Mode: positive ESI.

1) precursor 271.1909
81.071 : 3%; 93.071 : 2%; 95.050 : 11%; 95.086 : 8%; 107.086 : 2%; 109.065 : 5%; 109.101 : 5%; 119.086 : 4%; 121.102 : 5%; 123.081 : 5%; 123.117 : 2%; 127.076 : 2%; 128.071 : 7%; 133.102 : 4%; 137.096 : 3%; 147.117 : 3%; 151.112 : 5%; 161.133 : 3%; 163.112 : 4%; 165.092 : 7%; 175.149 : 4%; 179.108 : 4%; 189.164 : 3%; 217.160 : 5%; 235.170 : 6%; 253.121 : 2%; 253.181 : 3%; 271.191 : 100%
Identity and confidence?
C15H27O4+; most likely C15H26O4 as [M+H]+. No structure assigned. Confidence 0.84. Retention 55 s.
Peak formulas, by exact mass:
  m/z 81.071 C6H9+
  m/z 93.071 C7H9+
  m/z 95.050 C6H7O+
  m/z 95.086 C7H11+
  m/z 107.086 C8H11+
  m/z 109.065 C7H9O+
  m/z 109.101 C8H13+
  m/z 119.086 C9H11+
  m/z 121.102 C9H13+
  m/z 123.081 C8H11O+
  m/z 123.117 C9H15+
  m/z 127.076 C7H11O2+
  m/z 133.102 C10H13+
  m/z 137.096 C9H13O+
  m/z 147.117 C11H15+
  m/z 151.112 C10H15O+
  m/z 161.133 C12H17+
  m/z 175.149 C13H19+ loss of C2H8O4
  m/z 189.164 C14H21+ loss of CH6O4
  m/z 217.160 C15H21O+ loss of 3 H2O
  m/z 235.170 C15H23O2+ loss of 2 H2O
  m/z 253.181 C15H25O3+ loss of H2O
  m/z 271.191 C15H27O4+ (precursor)

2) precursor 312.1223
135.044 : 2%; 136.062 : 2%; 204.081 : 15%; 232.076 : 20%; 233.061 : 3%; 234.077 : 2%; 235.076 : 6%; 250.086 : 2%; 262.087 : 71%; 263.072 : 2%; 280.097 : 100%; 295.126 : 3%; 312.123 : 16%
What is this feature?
Tentatively COC1c2ccccc2-c2c3c(cc4c2C1NCC4O)OCO3 or a related isomer (C18H17NO4, [M+H]+). Confidence 0.52. Retention 157 s.
Possible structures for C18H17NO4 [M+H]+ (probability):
  COC1c2ccccc2-c2c3c(cc4c2C1NCC4O)OCO3, p=0.40
  something else, p=0.60
Peak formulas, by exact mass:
  m/z 204.081 C15H10N+
  m/z 232.076 C16H10NO+ loss of C2H8O3
  m/z 235.076 C16H11O2+ loss of C2H7NO2
  m/z 262.087 C17H12NO2+ loss of CH6O2
  m/z 280.097 C17H14NO3+ loss of CH4O
  m/z 312.123 C18H18NO4+ (precursor)

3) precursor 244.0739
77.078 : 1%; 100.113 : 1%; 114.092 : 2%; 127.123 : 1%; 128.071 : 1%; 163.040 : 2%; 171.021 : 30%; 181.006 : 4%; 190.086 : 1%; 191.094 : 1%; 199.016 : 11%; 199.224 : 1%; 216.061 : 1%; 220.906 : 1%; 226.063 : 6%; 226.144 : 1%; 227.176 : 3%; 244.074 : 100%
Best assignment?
Best ion formula, uncertain: C11H15ClNO3+. Confidence 0.53. Retention 49 s.
Peak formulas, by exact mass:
  m/z 114.092 C6H12NO+
  m/z 128.071 C6H10NO2+
  m/z 171.021 C8H8ClO2+ loss of C3H7NO
  m/z 181.006 C9H6ClO2+ loss of C2H9NO
  m/z 199.016 C9H8ClO3+ loss of C2H7N
  m/z 226.063 C11H13ClNO2+ loss of H2O
  m/z 244.074 C11H15ClNO3+ (precursor)

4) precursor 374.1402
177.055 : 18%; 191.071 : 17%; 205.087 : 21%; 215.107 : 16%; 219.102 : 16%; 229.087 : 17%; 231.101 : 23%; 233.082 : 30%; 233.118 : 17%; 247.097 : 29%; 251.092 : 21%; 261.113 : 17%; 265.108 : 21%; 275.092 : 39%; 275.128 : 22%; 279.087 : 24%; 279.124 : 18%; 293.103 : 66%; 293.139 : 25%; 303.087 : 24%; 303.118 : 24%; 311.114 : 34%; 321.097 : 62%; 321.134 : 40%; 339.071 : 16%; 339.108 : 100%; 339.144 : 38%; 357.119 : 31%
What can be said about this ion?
Likely calcium adduct ion: CaC16H29NO4Cl+. Confidence 0.71. Retention 176 s.

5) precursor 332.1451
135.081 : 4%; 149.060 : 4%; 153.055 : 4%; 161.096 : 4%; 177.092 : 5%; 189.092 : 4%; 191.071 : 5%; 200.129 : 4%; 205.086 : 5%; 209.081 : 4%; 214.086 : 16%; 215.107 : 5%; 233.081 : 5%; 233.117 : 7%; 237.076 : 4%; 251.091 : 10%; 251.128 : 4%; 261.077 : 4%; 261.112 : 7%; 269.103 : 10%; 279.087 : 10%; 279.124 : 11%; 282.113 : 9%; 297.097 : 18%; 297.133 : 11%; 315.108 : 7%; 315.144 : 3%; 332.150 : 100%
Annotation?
Likely calcium adduct ion: CaC10H27N3O5Na+. Confidence 0.56. Retention 167 s.

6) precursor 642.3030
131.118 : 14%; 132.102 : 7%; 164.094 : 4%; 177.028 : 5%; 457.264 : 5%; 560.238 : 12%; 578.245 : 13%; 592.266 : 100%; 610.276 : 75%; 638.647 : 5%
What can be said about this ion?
Fragments with one fitting formula: 132.102 C6H14NO2+, 131.118 C6H15N2O+. Retention 139 s.

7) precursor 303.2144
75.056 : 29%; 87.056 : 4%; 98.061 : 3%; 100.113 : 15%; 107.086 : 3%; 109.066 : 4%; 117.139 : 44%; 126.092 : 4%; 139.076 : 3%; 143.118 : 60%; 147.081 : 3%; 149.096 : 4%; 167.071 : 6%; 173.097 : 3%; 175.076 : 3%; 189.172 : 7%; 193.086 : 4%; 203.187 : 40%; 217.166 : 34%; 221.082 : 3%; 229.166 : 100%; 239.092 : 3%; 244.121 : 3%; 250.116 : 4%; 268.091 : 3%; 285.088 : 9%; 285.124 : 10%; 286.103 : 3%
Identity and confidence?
Candidate ion formulas, none certain: C12H27N6O3+ 0.17. Fragments with one fitting formula: 143.118 C7H15N2O+, 117.139 C6H17N2+, 100.113 C6H14N+, 75.056 C2H7N2O+. Retention 170 s.

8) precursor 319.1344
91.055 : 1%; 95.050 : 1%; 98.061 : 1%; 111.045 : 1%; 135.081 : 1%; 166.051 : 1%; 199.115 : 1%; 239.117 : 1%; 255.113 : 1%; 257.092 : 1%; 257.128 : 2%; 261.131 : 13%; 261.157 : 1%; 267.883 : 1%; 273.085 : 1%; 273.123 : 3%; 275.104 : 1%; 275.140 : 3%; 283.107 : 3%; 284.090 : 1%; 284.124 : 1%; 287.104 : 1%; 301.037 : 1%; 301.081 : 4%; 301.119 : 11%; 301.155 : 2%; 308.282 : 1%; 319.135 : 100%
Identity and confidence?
Fragments with one fitting formula: 111.045 C6H7O2+, 98.061 C5H8NO+, 95.050 C6H7O+. Retention 162 s.

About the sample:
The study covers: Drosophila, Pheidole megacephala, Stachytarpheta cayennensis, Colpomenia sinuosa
Instrument: Q Exactive
Extract: methanol (100%)
Material: seawater dissolved organic matter
Method: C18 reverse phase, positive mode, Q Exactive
Latitude and longitude as deposited: 21.63 N, 158.05 W
Title: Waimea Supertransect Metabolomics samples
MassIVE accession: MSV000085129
